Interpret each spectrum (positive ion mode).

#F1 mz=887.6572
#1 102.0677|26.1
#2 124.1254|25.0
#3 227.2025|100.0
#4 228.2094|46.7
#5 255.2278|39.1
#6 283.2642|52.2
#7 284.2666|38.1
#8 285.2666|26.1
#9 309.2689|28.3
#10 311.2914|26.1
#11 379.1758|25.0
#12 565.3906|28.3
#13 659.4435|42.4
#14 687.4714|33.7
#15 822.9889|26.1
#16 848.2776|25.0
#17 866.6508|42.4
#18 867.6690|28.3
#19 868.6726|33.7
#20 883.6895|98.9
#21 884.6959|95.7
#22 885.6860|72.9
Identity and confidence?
Ion formula probably C46H95O15+. A better scan would help confirm this. It comes off at 7.7 min.

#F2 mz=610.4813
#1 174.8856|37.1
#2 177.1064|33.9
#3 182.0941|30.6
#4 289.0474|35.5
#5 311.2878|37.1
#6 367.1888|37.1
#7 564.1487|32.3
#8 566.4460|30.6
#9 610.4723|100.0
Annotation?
Ion formula probably C32H68NO9+. A better scan would help confirm this. It comes off at 8.0 min.

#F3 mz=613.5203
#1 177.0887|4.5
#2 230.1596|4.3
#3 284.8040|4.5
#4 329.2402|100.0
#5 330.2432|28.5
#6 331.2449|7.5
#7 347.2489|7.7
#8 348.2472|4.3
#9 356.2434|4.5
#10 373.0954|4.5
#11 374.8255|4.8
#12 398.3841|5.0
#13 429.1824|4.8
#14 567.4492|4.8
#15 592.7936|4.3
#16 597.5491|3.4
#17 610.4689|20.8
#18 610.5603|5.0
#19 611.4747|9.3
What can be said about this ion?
Ion formula probably C40H69O4+. Much of the strong signal is not assigned to this ion. It comes off at 8.2 min.

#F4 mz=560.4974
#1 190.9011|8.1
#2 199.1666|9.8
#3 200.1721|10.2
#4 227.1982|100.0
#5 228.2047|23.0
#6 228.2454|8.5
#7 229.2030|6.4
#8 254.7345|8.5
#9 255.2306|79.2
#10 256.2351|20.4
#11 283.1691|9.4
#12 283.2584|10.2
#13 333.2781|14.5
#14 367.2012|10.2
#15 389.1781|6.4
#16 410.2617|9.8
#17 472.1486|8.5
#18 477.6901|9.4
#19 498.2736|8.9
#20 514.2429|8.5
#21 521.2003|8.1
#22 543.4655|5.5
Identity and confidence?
A weak lead: Cer 34:1;O2, C34H67NO3, [M+Na]+. This ion alone may not settle the call. It comes off at 8.5 min.
Assigned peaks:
199.1666 C12H23O2+
227.1982 C14H27O2+
255.2306 C16H31O2+
283.2584 C18H35O2+
333.2781 C20H38NaO2+
543.4655 C34H64NaO3+

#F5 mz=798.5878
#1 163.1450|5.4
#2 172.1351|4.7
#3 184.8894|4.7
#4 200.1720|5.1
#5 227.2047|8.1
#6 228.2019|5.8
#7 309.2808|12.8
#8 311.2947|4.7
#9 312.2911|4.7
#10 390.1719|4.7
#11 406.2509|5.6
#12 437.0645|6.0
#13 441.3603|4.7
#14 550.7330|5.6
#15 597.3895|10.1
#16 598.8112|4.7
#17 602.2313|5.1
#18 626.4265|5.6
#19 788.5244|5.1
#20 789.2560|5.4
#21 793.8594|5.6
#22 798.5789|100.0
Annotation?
Ion formula probably C48H80NO8+. This ion alone may not settle the call. It comes off at 8.7 min.

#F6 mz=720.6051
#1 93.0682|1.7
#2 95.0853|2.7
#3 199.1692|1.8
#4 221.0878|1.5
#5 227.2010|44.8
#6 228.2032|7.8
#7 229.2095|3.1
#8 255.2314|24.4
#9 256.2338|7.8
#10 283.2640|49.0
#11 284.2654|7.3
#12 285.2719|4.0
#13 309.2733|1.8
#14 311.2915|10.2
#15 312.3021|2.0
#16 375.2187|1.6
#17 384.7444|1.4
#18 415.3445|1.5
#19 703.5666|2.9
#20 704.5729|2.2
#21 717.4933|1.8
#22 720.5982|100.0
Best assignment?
[M+NH4]+ of C40H78O9; probably CCCCCCCCCCCCCCCC(=O)OCCOCCOCCOCCOCCOCCOC(=O)CCCCCCCCCCC or a near isomer. It comes off at 9.4 min.
Assigned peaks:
95.0853 C7H11+
227.2010 C14H27O2+
255.2314 C16H31O2+
283.2640 C18H35O2+
311.2915 C20H39O2+
703.5666 C40H79O9+
720.5982 C40H82NO9+ precursor

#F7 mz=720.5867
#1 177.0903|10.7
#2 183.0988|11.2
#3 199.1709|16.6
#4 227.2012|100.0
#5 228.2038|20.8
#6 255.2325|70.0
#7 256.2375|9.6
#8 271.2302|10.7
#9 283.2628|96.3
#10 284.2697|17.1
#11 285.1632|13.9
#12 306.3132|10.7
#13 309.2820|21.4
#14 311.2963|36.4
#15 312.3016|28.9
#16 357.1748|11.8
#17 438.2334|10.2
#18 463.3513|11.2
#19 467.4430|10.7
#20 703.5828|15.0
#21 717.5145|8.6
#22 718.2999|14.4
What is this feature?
[M+NH4]+ of C40H78O9; probably CCCCCCCCCCCCCCCC(=O)OCCOCCOCCOCCOCCOCCOC(=O)CCCCCCCCCCC or a near isomer. It comes off at 9.4 min.
Assigned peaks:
177.0903 C11H13O2+
183.0988 C10H15O3+
227.2012 C14H27O2+
255.2325 C16H31O2+
283.2628 C18H35O2+
306.3132 C21H40N+
311.2963 C20H39O2+
467.4430 C30H59O3+

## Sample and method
Source: Homo sapiens
Instrument: maXis
Material: skin swab
Data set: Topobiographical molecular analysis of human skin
